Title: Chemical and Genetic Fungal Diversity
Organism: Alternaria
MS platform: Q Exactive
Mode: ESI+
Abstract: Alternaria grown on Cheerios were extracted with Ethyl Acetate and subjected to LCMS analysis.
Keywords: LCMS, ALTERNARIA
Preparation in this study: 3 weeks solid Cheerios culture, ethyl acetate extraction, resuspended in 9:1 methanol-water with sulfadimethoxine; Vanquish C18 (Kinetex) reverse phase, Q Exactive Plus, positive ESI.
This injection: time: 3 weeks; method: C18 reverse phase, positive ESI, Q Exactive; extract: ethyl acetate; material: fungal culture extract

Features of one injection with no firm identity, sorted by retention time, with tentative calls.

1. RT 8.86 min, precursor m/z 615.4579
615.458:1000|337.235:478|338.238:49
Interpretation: C36H64NaO6+; most likely C36H64O6 as [M+Na]+. No structure assigned. This scan alone may not settle the call. Confidence 0.71.
Assigned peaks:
  615.458 = C36H64NaO6+ precursor
  337.235 = C18H34NaO4+

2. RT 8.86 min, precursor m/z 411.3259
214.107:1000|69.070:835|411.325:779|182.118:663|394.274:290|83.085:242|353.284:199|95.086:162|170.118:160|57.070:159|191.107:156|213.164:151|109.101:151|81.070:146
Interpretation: Composition C28H43O2+; not identified further. This scan alone may not settle the call. Confidence 0.92.
Assigned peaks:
  411.325 = C28H43O2+ precursor
  353.284 = C25H37O+ (loss of C3H6O)
  213.164 = C16H21+
  191.107 = C12H15O2+
  109.101 = C8H13+
  95.086 = C7H11+
  83.085 = C6H11+
  81.070 = C6H9+
  69.070 = C5H9+
  57.070 = C4H9+

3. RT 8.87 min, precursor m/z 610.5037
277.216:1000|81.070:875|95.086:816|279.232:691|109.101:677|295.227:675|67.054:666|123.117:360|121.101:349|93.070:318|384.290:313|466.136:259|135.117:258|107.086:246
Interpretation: Best ion formula, uncertain: C36H68NO6+. This ion alone may not settle the call. Confidence 0.90.
Assigned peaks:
  295.227 = C18H31O3+
  279.232 = C18H31O2+
  277.216 = C18H29O2+
  135.117 = C10H15+
  123.117 = C9H15+
  121.101 = C9H13+
  109.101 = C8H13+
  107.086 = C8H11+
  95.086 = C7H11+
  93.070 = C7H9+
  81.070 = C6H9+
  67.054 = C5H7+

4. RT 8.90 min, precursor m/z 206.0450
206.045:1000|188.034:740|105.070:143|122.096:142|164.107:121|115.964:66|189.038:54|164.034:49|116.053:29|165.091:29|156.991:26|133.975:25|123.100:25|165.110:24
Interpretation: Best ion formula, uncertain: C10H8NO4+. This scan alone may not settle the call. Confidence 0.73.
Assigned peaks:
  206.045 = C10H8NO4+ precursor
  188.034 = C10H6NO3+ (loss of H2O)
  164.034 = C8H6NO3+ (loss of C2H2O)

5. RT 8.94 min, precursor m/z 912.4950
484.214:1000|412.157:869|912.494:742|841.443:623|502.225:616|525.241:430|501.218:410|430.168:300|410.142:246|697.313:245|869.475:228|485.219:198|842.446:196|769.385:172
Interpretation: No confident formula. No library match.

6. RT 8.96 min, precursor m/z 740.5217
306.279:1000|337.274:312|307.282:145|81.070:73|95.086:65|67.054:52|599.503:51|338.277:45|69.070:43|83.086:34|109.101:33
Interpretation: C41H75NO8P+; most likely C41H74NO8P as [M+H]+. No structure assigned. Class: Glycerophospholipids. Confidence 0.98.
Structure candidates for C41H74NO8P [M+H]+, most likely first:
  LNAPE 18:2/N-18:2, CCCCCC=CCC=CCCCCCCCC(=O)NCCOP(=O)(O)OCC(O)COC(=O)CCCCCCCC=CCC=CCCCCC, p=30%
  none of these, p=70%
Assigned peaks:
  599.503 = C39H67O4+
  337.274 = C21H37O3+
  306.279 = C20H36NO+
  95.086 = C7H11+
  81.070 = C6H9+
  69.070 = C5H9+
  67.054 = C5H7+

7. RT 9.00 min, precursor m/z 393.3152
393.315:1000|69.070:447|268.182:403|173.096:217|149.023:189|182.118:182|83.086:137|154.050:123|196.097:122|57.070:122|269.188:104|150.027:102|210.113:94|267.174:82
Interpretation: Tentatively Ergosta-4,6,8(14),22-tetraen-3-one, CC(C)C(C)C=CC(C)C1CCC2=C3C=CC4=CC(=O)CCC4(C)C3CCC21C (C28H40O, [M+H]+). Confidence 0.60.
Structure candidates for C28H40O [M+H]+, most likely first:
  Ergosta-4,6,8(14),22-tetraen-3-one, CC(C)C(C)C=CC(C)C1CCC2=C3C=CC4=CC(=O)CCC4(C)C3CCC21C, p=60%
  none of these, p=40%
Assigned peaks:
  393.315 = C28H41O+ precursor
  268.182 = C19H24O+•
  267.174 = C19H23O+
  173.096 = C12H13O+
  83.086 = C6H11+
  69.070 = C5H9+
  57.070 = C4H9+

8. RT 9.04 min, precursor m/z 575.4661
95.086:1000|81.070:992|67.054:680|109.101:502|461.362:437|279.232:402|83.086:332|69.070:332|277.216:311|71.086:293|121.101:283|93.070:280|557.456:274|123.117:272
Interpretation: Best ion formula, uncertain: C36H63O5+.
Assigned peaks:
  557.456 = C36H61O4+ (loss of H2O)
  461.362 = C29H49O4+
  279.232 = C18H31O2+
  277.216 = C18H29O2+
  123.117 = C9H15+
  121.101 = C9H13+
  109.101 = C8H13+
  95.086 = C7H11+
  93.070 = C7H9+
  83.086 = C6H11+
  81.070 = C6H9+
  71.086 = C5H11+
  69.070 = C5H9+
  67.054 = C5H7+

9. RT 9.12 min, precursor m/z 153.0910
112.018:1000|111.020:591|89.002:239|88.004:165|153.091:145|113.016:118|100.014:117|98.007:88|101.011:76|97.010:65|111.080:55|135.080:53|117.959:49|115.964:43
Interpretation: Composition C9H13O2+; not identified further. This scan alone may not settle the call. Some main peaks are unassigned, so the spectrum may be mixed.

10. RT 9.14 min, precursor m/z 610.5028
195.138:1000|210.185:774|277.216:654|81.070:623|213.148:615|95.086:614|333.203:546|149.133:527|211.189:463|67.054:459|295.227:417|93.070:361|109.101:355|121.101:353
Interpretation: Composition C36H68NO6+; not identified further. This scan alone may not settle the call. Confidence 0.92.
Assigned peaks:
  295.227 = C18H31O3+
  277.216 = C18H29O2+
  213.148 = C12H21O3+
  210.185 = C13H24NO+
  195.138 = C12H19O2+
  149.133 = C11H17+
  121.101 = C9H13+
  109.101 = C8H13+
  95.086 = C7H11+
  93.070 = C7H9+
  81.070 = C6H9+
  67.054 = C5H7+

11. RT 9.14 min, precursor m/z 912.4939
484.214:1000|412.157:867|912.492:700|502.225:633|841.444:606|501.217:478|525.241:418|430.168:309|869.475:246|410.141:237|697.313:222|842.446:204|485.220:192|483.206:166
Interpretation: No confident formula. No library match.

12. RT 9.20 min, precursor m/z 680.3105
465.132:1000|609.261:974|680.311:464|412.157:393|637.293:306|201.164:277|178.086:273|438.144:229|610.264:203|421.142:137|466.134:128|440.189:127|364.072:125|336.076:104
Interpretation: No confident formula. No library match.

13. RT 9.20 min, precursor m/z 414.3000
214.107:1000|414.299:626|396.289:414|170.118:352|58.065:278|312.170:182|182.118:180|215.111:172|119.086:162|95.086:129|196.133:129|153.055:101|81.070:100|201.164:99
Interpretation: C26H40NO3+; most likely C26H39NO3 as [M+H]+. No structure assigned. Confidence 0.97.
Structure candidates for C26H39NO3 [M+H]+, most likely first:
  CC=C(C)C1C=CC2CC(C)CC(C)C2C1C(O)=C1C(=O)C(C(C)CC)N(C)C1=O, p=8%
  Trichobotrysin E, CC=C(C)C1C(C)=CC2CCCC(C)C2C1C(O)=C1C(=O)C(C(C)CC)N(C)C1=O, p=8%
  none of these, p=84%
Assigned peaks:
  414.299 = C26H40NO3+ precursor
  396.289 = C26H38NO2+ (loss of H2O)
  201.164 = C15H21+
  196.133 = C11H18NO2+
  182.118 = C10H16NO2+
  170.118 = C9H16NO2+
  153.055 = C8H9O3+
  119.086 = C9H11+
  95.086 = C7H11+
  81.070 = C6H9+
  58.065 = C3H8N+

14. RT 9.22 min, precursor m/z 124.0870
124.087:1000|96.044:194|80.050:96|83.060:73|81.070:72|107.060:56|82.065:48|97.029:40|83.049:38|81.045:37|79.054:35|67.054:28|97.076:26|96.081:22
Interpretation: Composition C6H10N3+; not identified further.

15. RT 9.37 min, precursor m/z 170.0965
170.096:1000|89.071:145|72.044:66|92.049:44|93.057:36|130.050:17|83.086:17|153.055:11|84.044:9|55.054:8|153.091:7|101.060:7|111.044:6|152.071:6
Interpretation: Composition C12H12N+; not identified further.

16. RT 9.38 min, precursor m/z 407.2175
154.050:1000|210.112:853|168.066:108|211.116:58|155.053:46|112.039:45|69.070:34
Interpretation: By mass alone: 168.066 C8H10NO3+, 154.050 C7H8NO3+. Formula candidates: C21H31N2O6+ (score 0.46, explains 88%). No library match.

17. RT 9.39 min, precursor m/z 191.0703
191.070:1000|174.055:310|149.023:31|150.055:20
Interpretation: Reads as calcium adduct ion (CaC5H15N2O3+). This scan alone may not settle the call. Confidence 0.73.

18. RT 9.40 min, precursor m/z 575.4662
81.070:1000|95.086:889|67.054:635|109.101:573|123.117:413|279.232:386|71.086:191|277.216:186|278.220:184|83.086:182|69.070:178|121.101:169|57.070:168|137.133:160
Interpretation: Best ion formula, uncertain: C36H63O5+.
Assigned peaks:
  279.232 = C18H31O2+
  277.216 = C18H29O2+
  137.133 = C10H17+
  123.117 = C9H15+
  121.101 = C9H13+
  109.101 = C8H13+
  95.086 = C7H11+
  83.086 = C6H11+
  81.070 = C6H9+
  71.086 = C5H11+
  69.070 = C5H9+
  67.054 = C5H7+
  57.070 = C4H9+

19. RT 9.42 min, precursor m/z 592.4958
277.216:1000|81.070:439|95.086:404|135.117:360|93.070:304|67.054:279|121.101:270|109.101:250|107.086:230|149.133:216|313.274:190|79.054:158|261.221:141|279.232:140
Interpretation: Best ion formula, uncertain: C36H66NO5+. This ion alone may not settle the call. Confidence 0.67.
Assigned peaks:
  313.274 = C19H37O3+
  279.232 = C18H31O2+
  277.216 = C18H29O2+
  261.221 = C18H29O+
  149.133 = C11H17+
  135.117 = C10H15+
  121.101 = C9H13+
  109.101 = C8H13+
  107.086 = C8H11+
  95.086 = C7H11+
  93.070 = C7H9+
  81.070 = C6H9+
  79.054 = C6H7+
  67.054 = C5H7+

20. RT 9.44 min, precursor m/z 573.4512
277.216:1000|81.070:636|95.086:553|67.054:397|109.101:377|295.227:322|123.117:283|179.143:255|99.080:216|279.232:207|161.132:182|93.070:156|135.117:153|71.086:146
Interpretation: Best ion formula, uncertain: C36H61O5+. Confidence 0.55.
Assigned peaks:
  295.227 = C18H31O3+
  279.232 = C18H31O2+
  277.216 = C18H29O2+
  179.143 = C12H19O+
  161.132 = C12H17+
  135.117 = C10H15+
  123.117 = C9H15+
  109.101 = C8H13+
  99.080 = C6H11O+
  95.086 = C7H11+
  93.070 = C7H9+
  81.070 = C6H9+
  71.086 = C5H11+
  67.054 = C5H7+

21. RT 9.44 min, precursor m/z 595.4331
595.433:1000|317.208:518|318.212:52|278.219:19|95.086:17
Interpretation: C36H60NaO5+; most likely C36H60O5 as [M+Na]+. No structure assigned. Confidence 0.82.
Assigned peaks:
  595.433 = C36H60NaO5+ precursor
  317.208 = C18H30NaO3+

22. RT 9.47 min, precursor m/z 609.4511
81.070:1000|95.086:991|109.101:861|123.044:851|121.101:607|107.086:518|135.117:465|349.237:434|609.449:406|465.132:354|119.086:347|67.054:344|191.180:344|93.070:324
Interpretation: Best ion formula, uncertain: C39H61O5+. This scan alone may not settle the call. Confidence 0.85.
Assigned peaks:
  609.449 = C39H61O5+ precursor
  349.237 = C21H33O4+
  191.180 = C14H23+
  135.117 = C10H15+
  123.044 = C7H7O2+
  121.101 = C9H13+
  119.086 = C9H11+
  109.101 = C8H13+
  107.086 = C8H11+
  95.086 = C7H11+
  93.070 = C7H9+
  81.070 = C6H9+
  67.054 = C5H7+

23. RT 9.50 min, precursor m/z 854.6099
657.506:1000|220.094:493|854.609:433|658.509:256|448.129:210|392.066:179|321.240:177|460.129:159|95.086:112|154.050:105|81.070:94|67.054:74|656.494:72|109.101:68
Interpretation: By mass alone: 154.050 C7H8NO3+, 109.101 C8H13+, 95.086 C7H11+, 81.070 C6H9+, 67.054 C5H7+. No confident formula. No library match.

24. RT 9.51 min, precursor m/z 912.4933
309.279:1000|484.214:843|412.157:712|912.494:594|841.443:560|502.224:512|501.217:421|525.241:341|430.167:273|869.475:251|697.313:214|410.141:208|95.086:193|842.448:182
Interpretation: By mass alone: 95.086 C7H11+. No confident formula. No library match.

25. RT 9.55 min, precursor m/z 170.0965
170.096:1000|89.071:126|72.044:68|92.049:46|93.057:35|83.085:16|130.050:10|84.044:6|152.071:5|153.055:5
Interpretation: Composition C12H12N+; not identified further.

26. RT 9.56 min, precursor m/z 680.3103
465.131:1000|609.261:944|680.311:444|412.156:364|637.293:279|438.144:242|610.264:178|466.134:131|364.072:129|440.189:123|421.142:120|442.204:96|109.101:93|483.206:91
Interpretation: By mass alone: 109.101 C8H13+. No confident formula. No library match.

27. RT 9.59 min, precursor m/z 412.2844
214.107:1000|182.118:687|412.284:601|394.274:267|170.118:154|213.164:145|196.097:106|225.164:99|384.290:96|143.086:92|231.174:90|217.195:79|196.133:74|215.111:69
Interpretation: Composition C26H38NO3+; not identified further. Class: Prenol lipids. Confidence 0.99.
Assigned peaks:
  412.284 = C26H38NO3+ precursor
  394.274 = C26H36NO2+ (loss of H2O)
  384.290 = C25H38NO2+ (loss of CO)
  231.174 = C16H23O+
  225.164 = C17H21+
  217.195 = C16H25+
  213.164 = C16H21+
  196.133 = C11H18NO2+
  196.097 = C10H14NO3+
  182.118 = C10H16NO2+
  170.118 = C9H16NO2+
  143.086 = C11H11+

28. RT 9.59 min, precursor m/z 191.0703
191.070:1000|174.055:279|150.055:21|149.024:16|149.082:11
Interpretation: Composition C11H11O3+; not identified further. This scan alone may not settle the call.

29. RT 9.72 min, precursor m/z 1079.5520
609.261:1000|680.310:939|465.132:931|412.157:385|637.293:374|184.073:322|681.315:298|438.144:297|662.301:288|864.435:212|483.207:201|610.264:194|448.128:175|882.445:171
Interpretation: No confident formula. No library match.
